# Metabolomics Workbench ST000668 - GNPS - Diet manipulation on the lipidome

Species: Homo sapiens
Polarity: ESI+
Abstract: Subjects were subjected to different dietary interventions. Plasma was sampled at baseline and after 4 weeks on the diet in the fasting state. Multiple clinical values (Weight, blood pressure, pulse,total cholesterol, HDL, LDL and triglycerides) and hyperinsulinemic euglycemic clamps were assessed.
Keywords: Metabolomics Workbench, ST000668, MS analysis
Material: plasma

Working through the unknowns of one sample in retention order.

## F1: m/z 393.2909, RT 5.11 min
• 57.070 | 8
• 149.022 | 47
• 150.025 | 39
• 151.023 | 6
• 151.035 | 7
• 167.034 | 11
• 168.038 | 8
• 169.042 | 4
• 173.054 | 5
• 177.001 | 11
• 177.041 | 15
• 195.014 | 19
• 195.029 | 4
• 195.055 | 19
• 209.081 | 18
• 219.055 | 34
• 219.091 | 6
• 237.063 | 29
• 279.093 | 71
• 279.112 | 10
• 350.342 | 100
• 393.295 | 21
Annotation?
Fragments with one fitting formula: 173.054 C6H9N2O4+, 57.070 C4H9+.

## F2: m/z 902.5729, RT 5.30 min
• 217.158 | 6 C15H21O+
• 219.174 | 38 C15H23O+
• 260.164 | 4 C16H22NO2+
• 339.289 | 5 C21H39O3+
• 346.176 | 11 C16H29NO5P+
• 564.342 | 44 C31H51NO6P+
• 625.518 | 100
• 632.331 | 25 C31H53O11P+•
• 688.396 | 14 C35H61O11P+•
• 744.459 | 3
• 782.512 | 23 C46H73NO7P+
• 817.545 | 68
• 885.549 | 14 C47H82O13P+ loss of NH3
• 902.576 | 21 C47H85NO13P+ (precursor)
Annotation?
Best ion formula, uncertain: C47H85NO13P+.

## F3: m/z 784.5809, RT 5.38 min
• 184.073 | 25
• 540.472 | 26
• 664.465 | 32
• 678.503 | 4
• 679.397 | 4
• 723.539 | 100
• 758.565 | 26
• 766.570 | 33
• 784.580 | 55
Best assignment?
Best ion formula, uncertain: C44H83NO8P+. A better scan would help confirm this.

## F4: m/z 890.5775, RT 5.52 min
• 184.073 | 5 C5H15NO4P+
• 327.289 | 5 C20H39O3+
• 613.519 | 100 C40H69O4+
• 667.523 | 10
• 677.554 | 2
• 704.522 | 7
• 754.537 | 22 C42H77NO8P+
• 791.515 | 16
• 832.581 | 35
• 850.592 | 100
• 873.546 | 17 C46H82O13P+ loss of NH3
• 890.574 | 21 C46H85NO13P+ (precursor)
Identity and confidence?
Best ion formula, uncertain: C46H85NO13P+. A better scan would help confirm this.

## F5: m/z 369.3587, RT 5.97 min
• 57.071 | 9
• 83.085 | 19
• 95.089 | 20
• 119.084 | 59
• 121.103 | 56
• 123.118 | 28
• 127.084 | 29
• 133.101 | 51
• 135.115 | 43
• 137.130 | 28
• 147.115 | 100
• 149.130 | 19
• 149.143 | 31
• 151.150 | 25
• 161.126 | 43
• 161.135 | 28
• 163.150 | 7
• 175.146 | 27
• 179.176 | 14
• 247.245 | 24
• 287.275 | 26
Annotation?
Fragments with one fitting formula: 133.101 C10H13+, 83.085 C6H11+.

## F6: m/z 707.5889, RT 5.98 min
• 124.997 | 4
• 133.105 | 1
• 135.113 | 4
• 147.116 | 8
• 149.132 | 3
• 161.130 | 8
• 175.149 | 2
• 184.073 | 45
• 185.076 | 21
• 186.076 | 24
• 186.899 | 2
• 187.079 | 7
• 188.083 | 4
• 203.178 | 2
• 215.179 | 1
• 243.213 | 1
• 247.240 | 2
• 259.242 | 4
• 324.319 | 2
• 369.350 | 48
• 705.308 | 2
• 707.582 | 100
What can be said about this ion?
Fragments with one fitting formula: 149.132 C11H17+, 147.116 C11H15+.

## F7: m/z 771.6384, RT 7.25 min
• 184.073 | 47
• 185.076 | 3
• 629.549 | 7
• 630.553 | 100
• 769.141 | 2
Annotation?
Best ion formula, uncertain: C44H88N2O6P+.

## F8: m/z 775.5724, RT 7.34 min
• 184.073 | 100 C5H15NO4P+
• 185.075 | 8
• 732.496 | 2
• 759.568 | 4
• 759.633 | 55
Identity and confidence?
C45H80N2O6P+; most likely C45H79N2O6P as [M+H]+. No structure assigned. Class: Sphingolipids.

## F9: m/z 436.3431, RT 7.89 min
• 149.023 | 100 C8H5O3+
• 167.033 | 11 C8H7O4+
• 191.070 | 3
• 209.078 | 3
• 279.159 | 5 C16H23O4+
• 391.287 | 12
What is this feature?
C26H46NO4+; most likely C26H42O4 as [M+NH4]+. No structure assigned. Class: Benzene and substituted derivatives. A better scan would help confirm this.

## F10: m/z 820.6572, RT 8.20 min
• 149.059 | 12 C9H9O2+
• 163.111 | 4 C11H15O+
• 167.070 | 4 C9H11O3+
• 184.073 | 7
• 205.121 | 2
• 219.173 | 3
• 419.350 | 59
• 475.413 | 72
• 531.474 | 7
• 548.501 | 50
• 761.541 | 2
• 761.620 | 4
• 762.592 | 11
• 820.663 | 100 C47H91NNaO8+ (precursor)
What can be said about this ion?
A weak lead: HexCer 41:1;O2, C47H91NO8, [M+Na]+. Another ion of the same compound would help confirm this.

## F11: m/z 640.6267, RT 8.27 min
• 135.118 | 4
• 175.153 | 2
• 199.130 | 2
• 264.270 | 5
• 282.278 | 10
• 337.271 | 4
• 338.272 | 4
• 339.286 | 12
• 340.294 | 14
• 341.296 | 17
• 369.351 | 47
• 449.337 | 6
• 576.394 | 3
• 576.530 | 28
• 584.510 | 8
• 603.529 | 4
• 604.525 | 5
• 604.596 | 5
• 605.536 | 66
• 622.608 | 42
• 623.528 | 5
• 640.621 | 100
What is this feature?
Composition C40H82NO4+; not identified further. A better scan would help confirm this.

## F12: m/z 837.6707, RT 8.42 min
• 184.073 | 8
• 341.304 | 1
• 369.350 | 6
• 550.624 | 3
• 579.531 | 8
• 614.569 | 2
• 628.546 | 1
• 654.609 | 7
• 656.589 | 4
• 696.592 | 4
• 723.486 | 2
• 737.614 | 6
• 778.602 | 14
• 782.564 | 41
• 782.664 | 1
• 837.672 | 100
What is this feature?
Best ion formula, uncertain: C47H93N2NaO6P+. What was isolated is the M+2 isotope of that ion.

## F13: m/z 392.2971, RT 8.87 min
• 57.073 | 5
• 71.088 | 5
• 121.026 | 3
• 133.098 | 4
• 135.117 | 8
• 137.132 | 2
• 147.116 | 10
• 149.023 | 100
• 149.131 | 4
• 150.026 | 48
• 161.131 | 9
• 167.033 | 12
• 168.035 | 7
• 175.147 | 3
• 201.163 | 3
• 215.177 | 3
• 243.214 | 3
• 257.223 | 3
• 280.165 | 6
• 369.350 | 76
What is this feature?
Fragments with one fitting formula: 161.131 C12H17+, 147.116 C11H15+, 135.117 C10H15+.

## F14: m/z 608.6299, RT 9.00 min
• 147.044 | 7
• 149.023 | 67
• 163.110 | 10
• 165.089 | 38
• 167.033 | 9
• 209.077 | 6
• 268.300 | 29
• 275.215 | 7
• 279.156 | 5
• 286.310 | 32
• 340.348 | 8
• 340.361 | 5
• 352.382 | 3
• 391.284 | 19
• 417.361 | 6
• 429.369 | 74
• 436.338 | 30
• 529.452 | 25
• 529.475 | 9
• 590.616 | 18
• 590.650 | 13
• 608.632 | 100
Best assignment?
Best ion formula, uncertain: C40H82NO2+. A better scan would help confirm this.

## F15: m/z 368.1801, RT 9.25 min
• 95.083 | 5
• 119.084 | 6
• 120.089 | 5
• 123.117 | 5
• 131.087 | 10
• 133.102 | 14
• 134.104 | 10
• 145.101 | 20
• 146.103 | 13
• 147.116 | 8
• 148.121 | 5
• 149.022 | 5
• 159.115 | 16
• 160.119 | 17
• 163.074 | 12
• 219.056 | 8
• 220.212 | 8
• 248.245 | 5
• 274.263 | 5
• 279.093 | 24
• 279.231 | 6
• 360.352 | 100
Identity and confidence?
Fragments with one fitting formula: 147.116 C11H15+, 145.101 C11H13+, 133.102 C10H13+, 123.117 C9H15+.

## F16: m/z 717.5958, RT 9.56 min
• 184.072 | 2
• 369.352 | 13 C27H45+
• 411.347 | 7 C25H47O4+
• 439.376 | 66
• 467.407 | 21
• 495.440 | 10 C31H59O4+
• 523.470 | 22
• 551.502 | 22
• 579.532 | 7
• 656.593 | 4
• 697.616 | 4
• 712.570 | 9
• 712.640 | 100
• 717.598 | 50 C43H82NaO6+ (precursor)
What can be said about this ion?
Best ion formula, uncertain: C43H82NaO6+.

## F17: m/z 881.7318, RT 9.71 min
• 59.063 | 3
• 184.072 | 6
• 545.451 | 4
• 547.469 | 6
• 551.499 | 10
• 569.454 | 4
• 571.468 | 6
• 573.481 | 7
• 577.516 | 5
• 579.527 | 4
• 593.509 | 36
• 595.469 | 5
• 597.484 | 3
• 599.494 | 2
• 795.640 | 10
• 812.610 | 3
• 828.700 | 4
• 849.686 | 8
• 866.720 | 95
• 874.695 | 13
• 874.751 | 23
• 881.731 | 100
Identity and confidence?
Best ion formula, uncertain: C55H97N2O6+. Another ion of the same compound would help confirm this.

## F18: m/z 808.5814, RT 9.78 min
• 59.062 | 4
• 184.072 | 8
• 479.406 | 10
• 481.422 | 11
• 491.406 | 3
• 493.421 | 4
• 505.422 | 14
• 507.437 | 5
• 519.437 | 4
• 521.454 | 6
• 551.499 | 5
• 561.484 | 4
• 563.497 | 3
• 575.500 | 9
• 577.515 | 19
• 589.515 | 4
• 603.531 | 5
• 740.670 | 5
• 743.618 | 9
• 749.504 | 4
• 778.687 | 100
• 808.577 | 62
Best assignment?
Best ion formula, uncertain: C44H84NNaO8P+. Another ion of the same compound would help confirm this.

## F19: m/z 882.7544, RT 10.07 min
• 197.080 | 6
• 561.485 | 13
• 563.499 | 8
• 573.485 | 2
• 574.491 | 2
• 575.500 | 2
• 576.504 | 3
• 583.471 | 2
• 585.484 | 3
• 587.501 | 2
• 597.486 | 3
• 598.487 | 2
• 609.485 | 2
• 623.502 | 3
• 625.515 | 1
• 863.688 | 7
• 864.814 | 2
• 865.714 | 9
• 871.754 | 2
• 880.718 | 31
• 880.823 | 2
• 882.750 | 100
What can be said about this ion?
Best ion formula, uncertain: C56H100NO6+.

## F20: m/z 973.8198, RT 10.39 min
• 116.144 | 6
• 143.118 | 6
• 561.489 | 6 C36H65O4+
• 563.503 | 12
• 564.501 | 8
• 565.520 | 4
• 566.507 | 3
• 575.500 | 12
• 577.514 | 4 C35H70NaO4+
• 578.519 | 4
• 587.497 | 10 C36H68NaO4+
• 589.515 | 6
• 590.516 | 5
• 600.506 | 3
• 601.521 | 4
• 603.534 | 4
• 604.539 | 3
• 860.767 | 55
• 863.777 | 100 C56H104NaO4+
• 866.722 | 38
• 866.808 | 45
• 973.816 | 36 C62H110NaO6+ (precursor)
What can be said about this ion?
Best ion formula, uncertain: C62H110NaO6+.

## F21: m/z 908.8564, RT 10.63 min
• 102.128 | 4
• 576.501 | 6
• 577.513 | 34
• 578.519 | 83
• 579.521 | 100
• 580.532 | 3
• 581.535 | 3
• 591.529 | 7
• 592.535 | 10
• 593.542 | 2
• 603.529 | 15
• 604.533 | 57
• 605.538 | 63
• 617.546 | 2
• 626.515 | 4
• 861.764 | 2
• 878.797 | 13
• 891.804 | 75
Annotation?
Best ion formula, uncertain: C57H114NO6+. A better scan would help confirm this.

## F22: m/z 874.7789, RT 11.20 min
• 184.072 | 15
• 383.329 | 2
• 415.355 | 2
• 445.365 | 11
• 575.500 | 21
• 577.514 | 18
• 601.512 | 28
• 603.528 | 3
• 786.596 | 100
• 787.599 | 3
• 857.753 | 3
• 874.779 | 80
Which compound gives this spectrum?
Best ion formula, uncertain: C55H104NO6+.

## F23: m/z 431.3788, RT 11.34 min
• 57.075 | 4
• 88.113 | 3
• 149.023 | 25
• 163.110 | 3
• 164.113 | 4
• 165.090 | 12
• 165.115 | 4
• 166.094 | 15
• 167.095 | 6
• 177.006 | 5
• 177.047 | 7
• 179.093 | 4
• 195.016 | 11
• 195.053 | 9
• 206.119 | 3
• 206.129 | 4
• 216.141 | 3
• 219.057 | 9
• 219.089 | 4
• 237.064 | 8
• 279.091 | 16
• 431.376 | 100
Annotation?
Fragments with one fitting formula: 88.113 C5H14N+.
